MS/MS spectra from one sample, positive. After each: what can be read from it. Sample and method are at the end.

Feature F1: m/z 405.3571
195.1221, 24 <C8H19O5+>
177.1117, 9
151.0959, 15 <C6H15O4+>
133.0853, 58
130.0855, 8
113.0956, 8 <C7H13O+>
107.0697, 17 <C4H11O3+>
89.0592, 100
85.1007, 18 <C6H13+>
71.0851, 19 <C5H11+>
Annotation: [M+H]+ of C23H48O5; a weak lead is 2-[2-[2-(2-pentadecoxyethoxy)ethoxy]ethoxy]ethanol, CCCCCCCCCCCCCCCOCCOCCOCCOCCO or something close to it. Likely class: Organooxygen compounds. Confidence 0.68. Eluted at 11.1 min.
Chance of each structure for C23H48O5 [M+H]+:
- 2-[2-[2-(2-pentadecoxyethoxy)ethoxy]ethoxy]ethanol, CCCCCCCCCCCCCCCOCCOCCOCCOCCO (0.68)
- none of these (0.32)

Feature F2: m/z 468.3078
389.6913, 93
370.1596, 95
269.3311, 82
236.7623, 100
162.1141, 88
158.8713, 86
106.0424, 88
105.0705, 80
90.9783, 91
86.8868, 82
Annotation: Composition C22H47NO7P+; not identified further. A better scan would help confirm this. Eluted at 8.6 min.

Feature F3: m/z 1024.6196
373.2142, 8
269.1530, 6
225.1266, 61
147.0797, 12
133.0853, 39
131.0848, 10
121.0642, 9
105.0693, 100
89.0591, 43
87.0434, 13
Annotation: Fragments with one fitting formula: 133.0853 C6H13O3+, 131.0848 C10H11+, 121.0642 C8H9O+, 105.0693 C8H9+, 89.0591 C4H9O2+, 87.0434 C4H7O2+. Often a marker: 133.0853 (polyethylene glycol unit), 89.0591 (polyethylene glycol unit); isomers are possible. Eluted at 9.6 min.

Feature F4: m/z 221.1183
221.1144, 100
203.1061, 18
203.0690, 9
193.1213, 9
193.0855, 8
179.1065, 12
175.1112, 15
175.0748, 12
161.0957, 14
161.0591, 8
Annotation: Mass differences fit H2O to 203.1061, C2H2O to 179.1065, CH2O2 to 175.1112, C2H4O2 to 161.0957. Eluted at 15.0 min.

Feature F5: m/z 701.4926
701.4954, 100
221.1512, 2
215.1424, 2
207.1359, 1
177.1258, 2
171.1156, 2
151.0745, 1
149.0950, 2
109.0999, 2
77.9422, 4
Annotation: Fragments with one fitting formula: 171.1156 C13H15+, 151.0745 C9H11O2+, 149.0950 C10H13O+. Eluted at 10.5 min.

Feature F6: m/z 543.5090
484.3175, 5
273.2611, 39
272.2577, 100 <C16H34NO2+>
182.1530, 2
Annotation: Best ion formula, uncertain: C32H67N2O4+. Confidence 0.51. Eluted at 8.0 min.

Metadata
Source given for the study: environmental samples
Instrument: LTQ Orbitrap Elite
Preparation in this study: Seawater dissolved organic matter extracted by PPL solid-phase extraction; DDA LC-MS/MS in positive mode on an LTQ Orbitrap Elite.
Setting: coastal pier, diel sampling
Method: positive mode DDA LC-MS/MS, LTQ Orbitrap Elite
Material: seawater dissolved organic matter
Extract: PPL solid-phase extraction
Title: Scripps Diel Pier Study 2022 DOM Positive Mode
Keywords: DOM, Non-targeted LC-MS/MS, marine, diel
